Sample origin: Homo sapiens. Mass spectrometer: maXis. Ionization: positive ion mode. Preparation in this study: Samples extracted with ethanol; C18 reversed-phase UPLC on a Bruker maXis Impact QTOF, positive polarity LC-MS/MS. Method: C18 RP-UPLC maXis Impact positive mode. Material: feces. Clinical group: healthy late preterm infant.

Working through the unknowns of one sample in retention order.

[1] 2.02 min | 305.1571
{"masses": [94.041,105.036,122.037,137.059,138.064,139.039,149.059,155.033,181.065,182.074,215.025,217.040,235.043,305.157], "heights": [0.9,1.2,2.0,25.1,2.9,0.9,0.9,1.0,1.6,0.9,1.2,1.0,1.4,100.0], "ann": ["","","","C8H9O2+","","","","","","","","","","C12H26NaO7+ precursor"]}
Tentatively Hexaethylene glycol, OCCOCCOCCOCCOCCOCCO (C12H26O7, [M+Na]+). This ion alone may not settle the call.

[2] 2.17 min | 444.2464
{"masses": [72.083,86.097,114.092,115.096,125.107,133.061,134.061,143.118,153.101,171.112,172.117,181.097,182.099,185.078,185.129,199.107,200.110,213.120,233.078,246.144,284.201,337.103], "heights": [3.9,4.3,19.9,3.8,6.6,10.3,3.7,29.2,10.9,47.9,5.3,17.5,3.5,3.9,9.2,100.0,8.1,4.0,4.0,4.8,5.8,3.3], "ann": ["","C5H12N+","C6H12NO+","","C7H13N2+","C4H9N2O3+","","C7H15N2O+","C8H13N2O+","C8H15N2O2+","","C9H13N2O2+","","","C9H17N2O2+","C9H15N2O3+","","C5H17N4O5+","C8H13N2O6+","C10H20N3O4+","",""]}
Ion C19H34N5O7+, likely [M+H]+ of C19H33N5O7; structure open.

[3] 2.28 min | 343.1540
{"masses": [105.033,106.036,110.038,123.044,125.059,139.039,153.055,154.062,155.067,163.039,163.076,164.080,170.056,181.052,185.081,186.093], "heights": [75.2,7.9,3.4,2.8,27.3,7.5,71.9,32.8,2.6,3.7,65.7,6.3,7.8,3.7,100.0,3.0], "ann": ["C7H5O+","","","","C7H9O2+","C7H7O3+","C8H9O3+","","","","C10H11O2+","","","","C9H13O4+",""]}
[M+H]+ of C20H22O5; probably Di(propylene glycol) dibenzoate, CC(COCC(C)OC(=O)c1ccccc1)OC(=O)c1ccccc1 or a near isomer. Class: Benzene and substituted derivatives.
Structure candidates for C20H22O5 [M+H]+, most likely first: Di(propylene glycol) dibenzoate, CC(COCC(C)OC(=O)c1ccccc1)OC(=O)c1ccccc1, p=39%; 2-(2-benzoyloxypropoxy)propyl benzoate, CC(COC(=O)c1ccccc1)OCC(C)OC(=O)c1ccccc1, p=17%; 3-(3-benzoyloxypropoxy)propyl benzoate, O=C(OCCCOCCCOC(=O)c1ccccc1)c1ccccc1, p=9%; 2-(1-benzoyloxypropan-2-yloxy)propyl benzoate, CC(COC(=O)c1ccccc1)OC(C)COC(=O)c1ccccc1, p=4%; something else, p=31%

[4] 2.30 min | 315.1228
{"masses": [102.092,105.033,106.037,115.038,123.116,149.060,150.063], "heights": [15.8,29.2,2.9,2.7,3.8,100.0,9.2], "ann": ["","C7H5O+","","","","C9H9O2+",""]}
Tentatively Diethylene glycol dibenzoate, O=C(OCCOCCOC(=O)c1ccccc1)c1ccccc1 (C18H18O5, [M+H]+).
Structure candidates for C18H18O5 [M+H]+, most likely first: Diethylene glycol dibenzoate, O=C(OCCOCCOC(=O)c1ccccc1)c1ccccc1, p=56%; something else, p=44%

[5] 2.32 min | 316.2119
{"masses": [81.070,84.081,102.091,105.033,106.036,115.039,123.117,128.106,149.060,150.063,170.057,316.212], "heights": [2.9,2.1,39.8,40.3,2.8,3.3,14.6,4.8,100.0,10.9,2.1,7.9], "ann": ["","","C5H12NO+","C7H5O+","","","C9H15+","C7H14NO+","C9H9O2+","","","C16H30NO5+ precursor"]}
Ion C16H30NO5+, likely [M+H]+ of C16H29NO5; structure open. A better scan would help confirm this.
Structure candidates for C16H29NO5 [M+H]+, most likely first: COC(=O)CCC(=O)OCCN1C(C)(C)CC(O)CC1(C)C, p=9%; CC1(C)CC(OC(=O)CCCC(=O)O)CC(C)(C)N1CCO (in silico), p=3%; something else, p=88%

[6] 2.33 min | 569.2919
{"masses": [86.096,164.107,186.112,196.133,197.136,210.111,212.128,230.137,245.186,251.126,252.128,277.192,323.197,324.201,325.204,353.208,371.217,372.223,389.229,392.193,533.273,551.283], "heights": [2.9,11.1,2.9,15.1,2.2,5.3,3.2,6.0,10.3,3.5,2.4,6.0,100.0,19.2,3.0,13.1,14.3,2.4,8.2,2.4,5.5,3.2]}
Losses from the precursor: C12H20O10 to 245.186. Tentative formulas, best first: C24H45N2O13+ 0.24. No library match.

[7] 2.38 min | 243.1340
{"masses": [69.071,84.045,86.097,87.100,95.049,105.033,128.035,129.065,132.103,163.072,169.130,171.031,197.129,199.065,201.043,215.027,217.075], "heights": [4.5,100.0,97.8,5.9,6.0,4.4,5.5,9.6,16.2,5.5,4.1,4.5,19.3,7.1,10.9,5.9,8.0], "ann": ["C5H9+","C4H6NO+","C5H12N+","","C6H7O+","C7H5O+","C5H6NO3+","C5H9N2O2+","C6H14NO2+","C5H11N2O4+ (loss of C6H8)","","","C10H17N2O2+ (loss of CH2O2)","","","",""]}
Composition C11H19N2O4+; not identified further. Class: Carboxylic acids and derivatives. A better scan would help confirm this.

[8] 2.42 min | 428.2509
{"masses": [86.098,98.096,105.034,127.123,133.062,149.061,155.084,155.118,164.110,169.134,183.113,184.117,197.128,233.075,237.108,243.120,261.063], "heights": [17.3,15.3,7.5,10.6,10.0,6.8,5.6,81.3,4.9,49.5,100.0,8.4,13.7,5.1,6.5,6.6,6.8], "ann": ["C5H12N+","C6H12N+","C7H5O+","C7H15N2+","C4H9N2O3+","C9H9O2+","","C8H15N2O+","","C9H17N2O+","C9H15N2O2+","","C10H17N2O2+","","C8H17N2O6+","",""]}
Ion C19H34N5O6+, likely [M+H]+ of C19H33N5O6; structure open.

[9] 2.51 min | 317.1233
{"masses": [105.033,149.059,150.063,152.047,153.054,166.062,167.070,170.057,178.062,179.034,181.087,182.057,183.063,185.082,192.080,194.057,195.064,197.080,209.080,220.072,235.095,263.091], "heights": [36.4,100.0,8.7,5.2,4.8,6.0,12.3,5.3,14.5,7.9,5.8,29.3,4.5,5.8,4.9,30.5,6.5,27.6,11.2,5.0,5.5,5.4], "ann": ["C7H5O+","C9H9O2+","","","C8H9O3+","","C9H11O3+","","","","C10H13O3+","","","C9H13O4+","","","C10H11O4+","C10H13O4+","C11H13O4+","","C13H15O4+ (loss of CH6O4)","C14H15O5+ (loss of 3 H2O)"]}
Ion formula probably C14H21O8+. The call may need more than this one scan.

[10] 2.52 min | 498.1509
{"masses": [97.029,115.040,133.050,153.054,154.060,167.071,170.057,185.081,186.084,194.058,195.064,197.081,209.080,227.092,251.094,251.125,259.063,263.094,267.117,281.103,317.086,403.091], "heights": [3.2,4.7,3.4,20.1,6.2,4.8,7.1,100.0,12.0,5.5,3.3,6.2,9.0,8.2,4.2,4.0,2.7,3.0,2.7,5.2,3.7,3.0], "ann": ["","C5H7O3+","","C8H9O3+","","C9H11O3+","","C9H13O4+","","","","C10H13O4+","","C11H15O5+","","","","","","","",""]}
Ion formula probably C19H29N3NaO9S+. This ion alone may not settle the call.

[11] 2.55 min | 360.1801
{"masses": [86.098,87.046,102.054,105.034,106.038,110.072,116.073,123.043,128.105,139.051,149.059,163.075,164.080,166.123,167.046,184.132,191.070,208.096,209.056,227.065,261.062], "heights": [4.7,9.3,5.9,74.4,4.9,4.6,5.7,6.6,4.9,11.2,7.4,100.0,7.6,4.5,8.9,13.7,20.5,13.0,35.1,9.6,4.3], "ann": ["","","C4H8NO2+","C7H5O+","","","","C7H7O2+","","","C9H9O2+","C10H11O2+","","C10H16NO+","","C10H18NO2+","C11H11O3+","C11H14NO3+","","",""]}
Ion formula probably C20H26NO5+.
Structure candidates for C20H22O5 [M+NH4]+, most likely first: Di(propylene glycol) dibenzoate, CC(COCC(C)OC(=O)c1ccccc1)OC(=O)c1ccccc1, p=30%; something else, p=70%

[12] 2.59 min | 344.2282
{"masses": [87.045,89.060,90.066,105.033,106.037,123.046,133.086,134.089,149.060,153.055,157.991,163.076,164.080,177.112,178.117,185.081,186.148,239.145,283.171,287.067,327.203,328.212], "heights": [3.0,89.2,5.1,71.7,5.5,2.7,100.0,3.5,3.6,7.5,3.7,54.8,7.1,31.7,2.8,13.9,5.5,4.7,5.8,3.3,12.4,3.1], "ann": ["","C4H9O2+ (*CCOCCO)","","C7H5O+","","","C6H13O3+ (*CCOCCOCCO)","","","C8H9O3+","","C10H11O2+","","C8H17O4+ (*CCOCCOCCOCCO)","","C9H13O4+","C10H20NO2+","","","","C14H31O8+ (loss of NH3)",""]}
Likely heptaethylene glycol, OCCOCCOCCOCCOCCOCCOCCO (C14H30O8, [M+NH4]+).
Structure candidates for C14H30O8 [M+NH4]+, most likely first: heptaethylene glycol, OCCOCCOCCOCCOCCOCCOCCO, p=87%; something else, p=13%

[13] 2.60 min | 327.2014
{"masses": [89.059,99.046,105.035,107.047,133.086,149.058,163.122,177.112,193.135,205.133,209.128,219.115,221.129,223.146,239.141,245.130,259.041,263.135,271.099,309.185,325.165], "heights": [100.0,4.8,7.4,4.5,63.6,10.7,6.0,15.0,13.4,5.7,5.2,4.5,19.3,4.6,23.1,8.5,4.3,5.4,4.6,11.7,21.2], "ann": ["","","C7H5O+","","","","C10H15N2+","","C11H17N2O+","C12H17N2O+","C11H17N2O2+","C12H15N2O2+","C12H17N2O2+","C12H19N2O2+","C12H19N2O3+ (loss of C3H8N2O)","C14H17N2O2+ (loss of CH10N2O2)","","","","",""]}
Ion C15H27N4O4+, likely [M+H]+ of C15H26N4O4; structure open. A better scan would help confirm this.

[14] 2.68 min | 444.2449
{"masses": [72.082,86.096,114.092,125.108,133.062,143.118,153.102,171.112,172.115,181.095,182.099,185.129,199.108,200.111,229.119,231.031,243.055,246.148,255.116,261.064,283.168,284.191], "heights": [6.7,16.5,35.5,8.5,14.1,44.5,12.9,46.7,8.0,16.0,4.2,12.1,100.0,11.8,4.0,4.9,5.8,7.5,6.7,7.8,8.6,4.3], "ann": ["C4H10N+","C5H12N+","C6H12NO+","C7H13N2+","C4H9N2O3+","C7H15N2O+","C8H13N2O+","C8H15N2O2+","","","","C9H17N2O2+","C9H15N2O3+","","","","","C15H20NO2+","","","","C9H26N5O5+"]}
Ion C19H34N5O7+, likely [M+H]+ of C19H33N5O7; structure open.

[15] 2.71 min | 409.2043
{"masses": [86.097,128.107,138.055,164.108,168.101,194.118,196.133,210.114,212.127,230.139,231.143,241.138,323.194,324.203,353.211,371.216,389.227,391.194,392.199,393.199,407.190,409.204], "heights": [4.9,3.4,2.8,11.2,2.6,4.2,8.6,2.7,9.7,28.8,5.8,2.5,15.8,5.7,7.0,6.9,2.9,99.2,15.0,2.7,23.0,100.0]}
Losses from the precursor: H2O to 391.194. Formula: undetermined. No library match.

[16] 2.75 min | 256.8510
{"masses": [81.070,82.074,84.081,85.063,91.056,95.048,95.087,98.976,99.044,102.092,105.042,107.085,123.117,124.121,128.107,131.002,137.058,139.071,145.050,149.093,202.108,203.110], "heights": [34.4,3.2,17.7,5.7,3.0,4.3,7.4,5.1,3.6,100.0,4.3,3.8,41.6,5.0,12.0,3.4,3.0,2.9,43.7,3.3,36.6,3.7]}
Formula: undetermined. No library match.

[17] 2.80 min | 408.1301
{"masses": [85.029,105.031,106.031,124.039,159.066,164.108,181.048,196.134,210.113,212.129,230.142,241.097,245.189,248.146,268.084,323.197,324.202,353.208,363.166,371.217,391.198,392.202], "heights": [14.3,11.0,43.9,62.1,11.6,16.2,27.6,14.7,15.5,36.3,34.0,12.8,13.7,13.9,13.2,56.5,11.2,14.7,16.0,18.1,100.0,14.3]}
Ion formula probably C19H22NO9+. A better scan would help confirm this.

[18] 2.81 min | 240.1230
{"masses": [79.055,81.071,83.041,95.049,97.066,99.043,102.090,105.037,107.085,109.064,111.033,123.078,126.055,127.056,137.094,145.051,149.094,161.098,165.091,191.056,202.105,240.124], "heights": [3.1,2.9,2.9,4.2,4.8,4.6,3.2,3.9,3.4,2.9,11.5,6.5,100.0,8.8,4.5,3.9,4.0,3.3,3.2,2.8,2.8,34.6], "ann": ["","","","C6H7O+","","C5H7O2+","","","","","","","C6H8NO2+","","","","","","","","","C12H18NO4+ precursor"]}
Ion C12H18NO4+, likely [M+H]+ of C12H17NO4; structure open.

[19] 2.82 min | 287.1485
{"masses": [103.052,105.034,105.069,107.049,108.053,120.055,133.065,134.068,135.080,147.045,150.066,152.045,154.062,163.076,167.071,168.075,172.060,180.078,193.086,195.102,213.112,215.060], "heights": [4.6,3.8,9.2,31.5,3.8,3.2,3.4,4.0,14.7,3.4,5.0,3.3,3.6,27.7,100.0,7.2,4.3,4.8,3.8,17.5,3.1,4.6], "ann": ["","","C8H9+","C7H7O+","","","","","C9H11O+","","","","","","C9H11O3+","","","","","C11H15O3+ (loss of C3H8O3)","",""]}
[M+H]+ of C14H22O6; a weak lead is COc1cc(CCCO)cc(OC)c1OC(CO)CO or something close to it.
Structure candidates for C14H22O6 [M+H]+, most likely first: COc1cc(CCCO)cc(OC)c1OC(CO)CO, p=37%; something else, p=63%

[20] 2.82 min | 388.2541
{"masses": [87.044,89.060,90.063,95.086,107.070,133.085,134.089,177.112,178.118,205.090,221.138,283.175,327.202,371.228,372.237], "heights": [4.6,92.1,3.5,2.2,2.9,100.0,6.5,35.9,3.5,2.6,3.4,3.8,3.5,15.2,2.1], "ann": ["C4H7O2+","C4H9O2+ (*CCOCCO)","","","","C6H13O3+ (*CCOCCOCCO)","","C8H17O4+ (*CCOCCOCCOCCO)","","","","","","C16H35O9+ (loss of NH3)",""]}
Likely Octaethylene glycol, OCCOCCOCCOCCOCCOCCOCCOCCO (C16H34O9, [M+NH4]+). Class: Organooxygen compounds.
Structure candidates for C16H34O9 [M+NH4]+, most likely first: Octaethylene glycol, OCCOCCOCCOCCOCCOCCOCCOCCO, p=89%; something else, p=11%

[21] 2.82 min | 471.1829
{"masses": [155.072,181.050,185.040,195.101,201.038,203.055,219.050,234.085,235.093,237.027,244.082,259.079,277.101,283.151,285.063,425.148,440.165,441.172,469.126,469.179,471.186], "heights": [3.5,9.6,8.0,2.2,2.4,2.8,2.3,29.8,6.2,2.5,2.4,8.3,5.5,8.7,2.2,2.4,3.5,6.3,3.6,2.8,100.0], "ann": ["C8H11O3+","C9H9O4+","","","","C8H11O6+","C8H11O7+","","C11H16NaO4+","","","","","C13H24NaO5+","C12H13O8+","","","C19H30NaO10+ (loss of CH2O)","","",""]}
Ion C20H32NaO11+, likely [M+Na]+ of C20H32O11; structure open. A better scan would help confirm this.
Structure candidates for C20H32O11 [M+Na]+, most likely first: COc1cc(OC(CO)COC2OC(CO)C(O)C(O)C2O)c(OC)cc1CCCO, p=25%; COc1cc(CCCO)cc(OC)c1OC(CO)COC1OC(CO)C(O)C(O)C1O (in silico), p=11%; something else, p=64%

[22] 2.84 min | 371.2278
{"masses": [87.044,89.060,90.063,95.051,99.043,107.071,109.100,133.086,134.089,137.095,143.080,149.056,169.028,177.112,178.117,215.022,227.060,233.075,273.064,369.185], "heights": [6.6,100.0,5.0,3.7,6.6,10.3,3.0,53.2,4.8,3.9,3.4,3.4,2.8,12.1,4.0,2.8,4.5,2.7,2.8,6.1], "ann": ["C4H7O2+","C4H9O2+ (*CCOCCO)","","","C5H7O2+","C4H11O3+ (*OCCOCCO)","","C6H13O3+ (*CCOCCOCCO)","","","","","","C8H17O4+ (*CCOCCOCCOCCO)","","","","","",""]}
Likely Octaethylene glycol, OCCOCCOCCOCCOCCOCCOCCOCCO (C16H34O9, [M+H]+). Class: Organooxygen compounds.
Structure candidates for C16H34O9 [M+H]+, most likely first: Octaethylene glycol, OCCOCCOCCOCCOCCOCCOCCOCCO, p=89%; something else, p=11%
